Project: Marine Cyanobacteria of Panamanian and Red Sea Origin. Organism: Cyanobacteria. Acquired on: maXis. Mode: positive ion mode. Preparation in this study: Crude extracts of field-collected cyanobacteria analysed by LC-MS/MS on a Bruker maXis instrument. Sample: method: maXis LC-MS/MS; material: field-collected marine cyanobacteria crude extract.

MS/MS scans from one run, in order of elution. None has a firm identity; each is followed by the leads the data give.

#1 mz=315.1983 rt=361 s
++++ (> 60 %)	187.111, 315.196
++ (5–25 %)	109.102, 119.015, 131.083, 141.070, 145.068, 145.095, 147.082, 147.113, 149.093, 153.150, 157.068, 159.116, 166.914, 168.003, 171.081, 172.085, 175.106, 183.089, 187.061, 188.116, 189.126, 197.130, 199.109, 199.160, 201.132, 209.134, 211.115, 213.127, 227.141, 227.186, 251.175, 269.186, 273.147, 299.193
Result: [M+H]+ of C20H26O3; best candidate, uncertain: CC(C)c1ccc2c(c1)C(=O)CC1C(C)(C(=O)O)CCCC21C. Confidence 0.53.
Possible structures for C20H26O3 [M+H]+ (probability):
  53% CC(C)c1ccc2c(c1)C(=O)CC1C(C)(C(=O)O)CCCC21C
  4% CCc1c(C)ccc2c1C(=O)CC1C(C)(C(=O)O)CCCC21C
  43% none of these
Annotated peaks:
  m/z 109.102 C8H13+
  m/z 141.070 C11H9+ loss of C9H18O3
  m/z 147.082 C10H11O+ loss of C10H16O2
  m/z 159.116 C12H15+ loss of C8H12O3
  m/z 171.081 C12H11O+ loss of C8H16O2
  m/z 187.111 C13H15O+ loss of C7H12O2
  m/z 189.126 C13H17O+ loss of C7H10O2
  m/z 209.134 C16H17+ loss of C4H10O3
  m/z 213.127 C15H17O+ loss of C5H10O2
  m/z 227.141 C16H19O+ loss of C4H8O2
  m/z 273.147 C17H21O3+ loss of C3H6
  m/z 315.196 precursor

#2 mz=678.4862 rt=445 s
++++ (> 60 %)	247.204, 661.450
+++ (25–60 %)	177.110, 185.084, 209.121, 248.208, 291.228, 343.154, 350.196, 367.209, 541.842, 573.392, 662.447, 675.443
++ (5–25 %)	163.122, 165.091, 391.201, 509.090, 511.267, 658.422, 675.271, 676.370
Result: Ion formula probably C35H68NO11+. A better scan would help confirm this. Confidence 0.56.
Annotated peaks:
  m/z 165.091 C10H13O2+
  m/z 247.204 C17H27O+
  m/z 343.154 C20H23O5+
  m/z 350.196 C19H28NO5+
  m/z 661.450 C35H65O11+ loss of NH3
  m/z 662.447 C34H64NO11+ loss of CH4

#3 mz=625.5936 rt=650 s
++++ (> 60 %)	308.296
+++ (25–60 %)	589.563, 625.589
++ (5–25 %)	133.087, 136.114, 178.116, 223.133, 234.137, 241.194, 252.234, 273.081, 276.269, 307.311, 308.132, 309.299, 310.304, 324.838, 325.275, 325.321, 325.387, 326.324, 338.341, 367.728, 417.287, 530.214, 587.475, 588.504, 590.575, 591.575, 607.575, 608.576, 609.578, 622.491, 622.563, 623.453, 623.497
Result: Likely formula C38H76N2O4 ([M+H]+, ion C38H77N2O4+). Class: Fatty Acyls. A better scan would help confirm this. Confidence 0.71.
Possible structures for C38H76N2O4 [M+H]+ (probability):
  16% CCCCCCC(O)CCCCCCCCCCC(=O)NCCNC(=O)CCCCCCCCCCC(O)CCCCCC
  84% none of these
Annotated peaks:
  m/z 136.114 C9H14N+
  m/z 223.133 C13H19O3+
  m/z 252.234 C16H30NO+
  m/z 276.269 C19H34N+
  m/z 307.311 C20H39N2+
  m/z 308.296 C20H38NO+
  m/z 325.275 C20H37O3+
  m/z 325.321 C20H41N2O+
  m/z 338.341 C22H44NO+
  m/z 589.563 C38H73N2O2+ loss of 2 H2O
  m/z 607.575 C38H75N2O3+ loss of H2O
  m/z 625.589 precursor

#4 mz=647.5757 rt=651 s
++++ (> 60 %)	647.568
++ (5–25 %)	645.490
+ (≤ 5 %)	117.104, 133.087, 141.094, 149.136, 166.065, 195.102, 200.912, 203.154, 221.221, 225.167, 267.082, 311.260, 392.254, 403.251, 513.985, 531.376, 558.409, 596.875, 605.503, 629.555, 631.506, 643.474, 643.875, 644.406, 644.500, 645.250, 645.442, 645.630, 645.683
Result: Ion formula probably C38H76N2NaO4+. Another ion of the same compound would help confirm this.

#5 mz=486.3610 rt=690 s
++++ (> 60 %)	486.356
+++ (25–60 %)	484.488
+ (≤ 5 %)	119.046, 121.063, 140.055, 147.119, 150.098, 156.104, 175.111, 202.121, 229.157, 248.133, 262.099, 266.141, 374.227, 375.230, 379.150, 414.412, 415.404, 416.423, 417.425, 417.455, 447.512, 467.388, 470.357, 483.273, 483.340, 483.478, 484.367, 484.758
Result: Ion formula probably C28H49NNaO4+. Another ion of the same compound would help confirm this.

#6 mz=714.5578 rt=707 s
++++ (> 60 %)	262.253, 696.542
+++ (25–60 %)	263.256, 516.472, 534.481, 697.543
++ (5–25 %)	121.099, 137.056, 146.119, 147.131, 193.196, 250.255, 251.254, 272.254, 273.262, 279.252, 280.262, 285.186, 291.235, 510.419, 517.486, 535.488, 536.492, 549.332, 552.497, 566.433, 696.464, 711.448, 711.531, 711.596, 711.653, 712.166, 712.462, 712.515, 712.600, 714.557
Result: A weak lead: HexCer 34:2;O3, C40H75NO9, [M+H]+. Confidence 0.58.
Annotated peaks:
  m/z 146.119 C7H16NO2+
  m/z 193.196 C14H25+
  m/z 250.255 C17H32N+
  m/z 262.253 C18H32N+
  m/z 280.262 C18H34NO+
  m/z 285.186 C19H25O2+
  m/z 291.235 C19H31O2+
  m/z 510.419 C30H56NO5+
  m/z 516.472 C34H62NO2+ loss of C6H14O7
  m/z 517.486 C31H65O5+ loss of C9H11NO4
  m/z 535.488 C38H63O+ loss of C2H13NO8
  m/z 552.497 C34H66NO4+ loss of C6H10O5
  m/z 696.542 C40H74NO8+ loss of H2O
  m/z 714.557 precursor

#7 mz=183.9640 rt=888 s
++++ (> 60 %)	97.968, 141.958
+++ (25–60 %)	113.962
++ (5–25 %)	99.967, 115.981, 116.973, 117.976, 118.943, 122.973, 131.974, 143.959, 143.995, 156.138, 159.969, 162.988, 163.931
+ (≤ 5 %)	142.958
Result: Likely inorganic or metal-containing ion. Confidence 0.80.
